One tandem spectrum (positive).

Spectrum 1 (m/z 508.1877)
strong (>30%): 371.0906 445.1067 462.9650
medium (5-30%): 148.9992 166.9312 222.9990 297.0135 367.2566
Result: Likely siloxane background ion. A better scan would help confirm this. Elutes at 1145 s.

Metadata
Source: Mus musculus
MS platform: LTQ Orbitrap Velos Pro
Preparation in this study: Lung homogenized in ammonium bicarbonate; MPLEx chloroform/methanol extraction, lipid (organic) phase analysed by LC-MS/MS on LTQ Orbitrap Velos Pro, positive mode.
Time: 7 days
Material: lung
Method: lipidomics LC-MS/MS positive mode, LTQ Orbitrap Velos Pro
Treatment: mock inoculation (PBS)
Title: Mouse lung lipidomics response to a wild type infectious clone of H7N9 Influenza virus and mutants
